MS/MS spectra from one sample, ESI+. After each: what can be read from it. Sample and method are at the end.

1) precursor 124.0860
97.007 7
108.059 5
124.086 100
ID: Ion formula probably C6H10N3+. A better scan would help confirm this. Observed at 7.8 min.

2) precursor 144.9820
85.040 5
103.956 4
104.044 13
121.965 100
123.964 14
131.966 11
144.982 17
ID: Likely inorganic or metal-containing ion. Observed at 8.8 min.

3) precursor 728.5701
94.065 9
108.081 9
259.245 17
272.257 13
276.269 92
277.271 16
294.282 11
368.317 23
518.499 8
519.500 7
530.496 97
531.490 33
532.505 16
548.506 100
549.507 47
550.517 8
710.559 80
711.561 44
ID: Ion formula probably C41H78NO9+. A better scan would help confirm this. Observed at 8.3 min.

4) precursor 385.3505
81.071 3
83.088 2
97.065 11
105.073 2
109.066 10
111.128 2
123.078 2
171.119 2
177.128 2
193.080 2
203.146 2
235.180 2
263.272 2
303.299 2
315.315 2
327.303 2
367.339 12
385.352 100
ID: Precursor loses H2O to 367.339. Observed at 9.0 min.

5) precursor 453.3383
155.077 10
157.125 6
182.889 5
185.117 6 C10H17O3+
187.037 91 C11H7O3+
187.239 5
188.038 23
205.056 5
390.169 5
450.364 6
450.402 8
453.337 100 C30H45O3+ precursor
ID: Ion formula probably C30H45O3+. A better scan would help confirm this. Observed at 8.8 min.

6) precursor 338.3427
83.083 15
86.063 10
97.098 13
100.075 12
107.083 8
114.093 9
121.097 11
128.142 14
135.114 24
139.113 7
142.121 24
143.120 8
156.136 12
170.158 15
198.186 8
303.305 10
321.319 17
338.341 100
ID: Ion formula probably C22H44NO+. Observed at 7.9 min.

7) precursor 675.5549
83.084 6
109.101 6 C8H13+
121.102 4
147.115 4
149.129 5
161.132 8 C12H17+
187.142 4
199.153 4
207.138 4
247.166 4
265.252 10 C18H33O+
283.260 25 C18H35O2+
311.274 4 C23H35+
339.271 13
357.277 100 C24H37O2+
358.279 12
673.474 9
673.521 4
ID: Ion formula probably C42H75O6+. A better scan would help confirm this. Observed at 8.5 min.

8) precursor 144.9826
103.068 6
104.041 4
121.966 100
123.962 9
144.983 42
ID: Likely inorganic or metal-containing ion. Observed at 8.7 min.

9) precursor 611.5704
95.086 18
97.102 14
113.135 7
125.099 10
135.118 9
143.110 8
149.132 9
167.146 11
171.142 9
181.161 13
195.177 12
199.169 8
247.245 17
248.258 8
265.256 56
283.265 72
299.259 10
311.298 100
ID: Small ions: 149.132 C11H17+, 97.102 C7H13+. Observed at 8.8 min.

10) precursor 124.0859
83.059 4 C4H7N2+ loss of C2H3N
107.055 4
124.085 100 C6H10N3+ precursor
ID: Ion formula C6H10N3+; adduct and structure open. A better scan would help confirm this. Observed at 8.3 min.

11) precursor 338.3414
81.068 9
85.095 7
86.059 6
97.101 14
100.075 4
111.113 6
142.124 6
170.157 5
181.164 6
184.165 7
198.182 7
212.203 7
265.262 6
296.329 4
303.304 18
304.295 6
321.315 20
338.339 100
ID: Likely the lipid FA 22:1 amide (C22H43NO, [M+H]+). Observed at 7.8 min.

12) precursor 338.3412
83.084 6
95.084 2
97.100 4 C7H13+
111.116 3 C8H15+
114.089 2
121.100 4 C9H13+
135.113 2
170.155 2
184.172 3
198.186 2
209.190 3 C14H25O+ loss of C8H19N
226.219 3
240.234 4
303.303 13 C22H39+ loss of H2O + NH3
304.305 4
321.314 19 C22H41O+ loss of NH3
322.320 5
338.342 100 C22H44NO+ precursor
ID: Ion formula C22H44NO+; adduct and structure open. Likely class: Fatty Acyls. A better scan would help confirm this. Observed at 7.9 min.

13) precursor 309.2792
83.085 11 C6H11+
97.100 15 C7H13+
109.102 19 C8H13+
121.105 17
122.097 13
123.118 19
161.128 14
164.151 13
172.135 15
175.136 23
183.126 16
189.163 16
193.161 12
203.186 15
245.227 80 C18H29+ loss of C2H8O2
246.230 14
263.237 100 C18H31O+ loss of C2H6O
264.234 13
ID: A weak lead: FA 18:2 ethyl ester, C20H36O2, [M+H]+. Observed at 7.9 min.

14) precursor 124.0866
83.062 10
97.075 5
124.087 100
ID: Ion formula C6H10N3+; adduct and structure open. A better scan would help confirm this. Observed at 8.7 min.

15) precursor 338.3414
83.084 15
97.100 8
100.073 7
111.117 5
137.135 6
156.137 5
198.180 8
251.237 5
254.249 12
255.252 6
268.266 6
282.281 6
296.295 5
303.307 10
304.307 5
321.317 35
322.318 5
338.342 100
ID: Ion formula C22H44NO+; adduct and structure open. A better scan would help confirm this. Observed at 7.9 min.

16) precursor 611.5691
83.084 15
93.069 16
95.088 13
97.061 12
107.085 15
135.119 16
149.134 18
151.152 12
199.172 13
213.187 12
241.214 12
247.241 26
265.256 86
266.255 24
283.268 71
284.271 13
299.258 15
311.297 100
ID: Small ions: 107.085 C8H11+, 93.069 C7H9+. Observed at 8.8 min.

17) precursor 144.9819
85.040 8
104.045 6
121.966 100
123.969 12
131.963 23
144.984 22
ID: Ion formula probably C5H2N2NaS+. A better scan would help confirm this. Much of the strong signal is not assigned to this ion. Observed at 8.8 min.

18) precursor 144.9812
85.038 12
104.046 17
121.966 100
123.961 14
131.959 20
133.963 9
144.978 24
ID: Likely inorganic or metal-containing ion. Observed at 8.6 min.

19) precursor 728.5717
96.081 9 C6H10N+
133.099 12
259.242 31 C19H31+
272.255 13
276.270 94
277.260 15
310.281 10
368.318 31
518.494 18 C34H64NO2+
530.495 100
531.493 32
532.515 19
548.504 70 C35H66NO3+ loss of C6H12O6
549.510 53
550.516 12 C35H68NO3+ loss of C6H10O6
710.555 96 C41H76NO8+ loss of H2O
711.558 43
712.562 14
ID: Ion formula C41H78NO9+; adduct and structure open. Likely class: Sphingolipids. Observed at 8.3 min.

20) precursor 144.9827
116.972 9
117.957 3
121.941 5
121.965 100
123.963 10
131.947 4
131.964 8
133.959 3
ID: Likely inorganic or metal-containing ion. Observed at 8.8 min.

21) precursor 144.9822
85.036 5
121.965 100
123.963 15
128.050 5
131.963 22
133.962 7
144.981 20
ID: Likely inorganic or metal-containing ion. Observed at 8.6 min.

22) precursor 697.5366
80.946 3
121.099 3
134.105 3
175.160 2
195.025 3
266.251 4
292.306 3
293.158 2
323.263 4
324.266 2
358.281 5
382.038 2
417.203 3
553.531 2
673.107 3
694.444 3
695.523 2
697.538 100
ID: Ion formula probably C42H74NaO6+. Another ion of the same compound would help confirm this. Observed at 8.5 min.

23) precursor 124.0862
83.060 7 C4H7N2+ loss of C2H3N
85.045 7
124.085 100 C6H10N3+ precursor
ID: Ion formula C6H10N3+; adduct and structure open. A better scan would help confirm this. Observed at 8.3 min.

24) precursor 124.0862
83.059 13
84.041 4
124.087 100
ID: Ion formula probably C6H10N3+. A better scan would help confirm this. Observed at 8.4 min.

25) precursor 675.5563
135.116 4 C10H15+
147.114 5
149.131 6
175.147 4
215.178 5 C16H23+
235.167 4 C15H23O2+
247.171 4
265.253 5 C18H33O+
283.262 20 C18H35O2+
284.266 6
339.273 11
357.278 100 C24H37O2+
358.282 22
359.285 5
375.291 3
ID: Ion C42H75O6+, likely [M+H]+ of C42H74O6; structure open. Likely class: Steroids and steroid derivatives. Observed at 8.5 min.
Structure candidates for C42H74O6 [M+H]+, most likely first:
CCCCCCC(O)CCCCCCCCCCC(=O)OC1CCC2(C)C(CCC3C2CC(O)C2(C)C(C(C)CCC(=O)O)CCC32)C1 (in silico) (0.08)
CCCCCCC(O)CCCCCCCCCCC(=O)OC1CCC2(C)C(C1)CC(O)C1C2CCC2(C)C(C(C)CCC(=O)O)CCC12 (in silico) (0.06)
other (0.86)

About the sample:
Sample origin: Homo sapiens
Acquired on: maXis
Study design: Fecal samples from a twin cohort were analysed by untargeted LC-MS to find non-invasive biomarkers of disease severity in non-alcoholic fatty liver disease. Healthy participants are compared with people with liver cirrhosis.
Clinical group: healthy
Extract: methanol-water (1:1)
Method: reverse phase C18, ESI positive, maXis II
Material: feces
Data set: twin study
